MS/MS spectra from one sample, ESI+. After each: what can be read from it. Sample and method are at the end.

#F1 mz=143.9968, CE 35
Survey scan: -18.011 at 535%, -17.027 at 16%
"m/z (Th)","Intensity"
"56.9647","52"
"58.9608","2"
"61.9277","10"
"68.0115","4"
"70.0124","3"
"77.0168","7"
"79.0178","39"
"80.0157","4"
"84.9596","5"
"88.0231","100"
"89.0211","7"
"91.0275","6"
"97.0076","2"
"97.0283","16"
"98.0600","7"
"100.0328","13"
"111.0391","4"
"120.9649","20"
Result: Fragments with one fitting formula: 97.0283 C5H5O2+, 79.0178 C5H3O+. RT = 12.1 min

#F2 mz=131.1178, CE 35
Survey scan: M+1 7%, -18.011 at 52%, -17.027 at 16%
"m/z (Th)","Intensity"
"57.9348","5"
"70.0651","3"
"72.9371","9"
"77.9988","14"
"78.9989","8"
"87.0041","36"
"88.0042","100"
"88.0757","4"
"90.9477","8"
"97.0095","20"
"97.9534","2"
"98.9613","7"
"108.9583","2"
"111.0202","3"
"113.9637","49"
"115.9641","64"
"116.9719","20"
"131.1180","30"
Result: Tentative composition C6H15N2O+. May be an in-source fragment. Much of the strong signal is not assigned to this ion. RT = 12.2 min

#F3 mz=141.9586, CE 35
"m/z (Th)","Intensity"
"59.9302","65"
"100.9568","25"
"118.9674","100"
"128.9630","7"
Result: Reads as inorganic or metal-containing ion. The spectrum may be mixed. RT = 12.1 min

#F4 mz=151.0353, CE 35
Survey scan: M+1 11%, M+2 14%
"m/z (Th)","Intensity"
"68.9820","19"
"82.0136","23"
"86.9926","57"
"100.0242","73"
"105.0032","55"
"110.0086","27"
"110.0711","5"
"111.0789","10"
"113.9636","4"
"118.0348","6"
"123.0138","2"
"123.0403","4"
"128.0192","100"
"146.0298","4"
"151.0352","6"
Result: Probably not a sample metabolite as such: magnesium adduct ion, MgC5H7N2O2+. RT = 12.1 min

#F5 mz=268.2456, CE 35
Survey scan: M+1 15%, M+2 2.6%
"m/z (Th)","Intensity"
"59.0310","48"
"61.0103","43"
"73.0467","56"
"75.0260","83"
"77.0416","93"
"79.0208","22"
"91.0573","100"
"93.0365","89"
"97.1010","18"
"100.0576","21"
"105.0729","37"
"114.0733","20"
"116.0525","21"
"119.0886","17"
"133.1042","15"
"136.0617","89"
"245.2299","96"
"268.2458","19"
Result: No confident match or formula. RT = 12.1 min

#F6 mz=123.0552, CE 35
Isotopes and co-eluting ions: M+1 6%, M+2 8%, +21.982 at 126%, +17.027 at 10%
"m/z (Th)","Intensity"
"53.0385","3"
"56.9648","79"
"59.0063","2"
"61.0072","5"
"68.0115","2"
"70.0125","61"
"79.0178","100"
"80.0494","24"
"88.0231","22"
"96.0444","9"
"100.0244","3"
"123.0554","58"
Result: Likely Nicotinamide, NC(=O)c1cccnc1 (C6H6N2O, [M+H]+). RT = 12.2 min

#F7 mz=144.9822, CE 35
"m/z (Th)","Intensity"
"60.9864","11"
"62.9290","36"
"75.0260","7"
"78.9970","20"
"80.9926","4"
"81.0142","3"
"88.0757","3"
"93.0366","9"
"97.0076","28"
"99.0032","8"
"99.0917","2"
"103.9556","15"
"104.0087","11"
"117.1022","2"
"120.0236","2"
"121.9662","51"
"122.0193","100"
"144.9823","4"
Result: Reads as inorganic or metal-containing ion. This scan alone may not settle the call. The spectrum may be mixed. RT = 12.2 min

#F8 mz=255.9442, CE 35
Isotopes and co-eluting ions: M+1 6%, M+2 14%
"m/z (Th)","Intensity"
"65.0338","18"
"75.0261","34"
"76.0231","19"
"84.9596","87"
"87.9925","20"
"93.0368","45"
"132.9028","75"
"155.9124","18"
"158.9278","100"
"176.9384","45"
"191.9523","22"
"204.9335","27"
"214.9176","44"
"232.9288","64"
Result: Reads as inorganic or metal-containing ion. RT = 12.1 min

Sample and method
Sample origin: Homo sapiens
Instrument: Thermo Orbitrap Fusion Lumos Tribrid
Method: reversed-phase positive mode
Material: pre-infusion CD19 CAR-T cells
Clinical group: leukemia
Run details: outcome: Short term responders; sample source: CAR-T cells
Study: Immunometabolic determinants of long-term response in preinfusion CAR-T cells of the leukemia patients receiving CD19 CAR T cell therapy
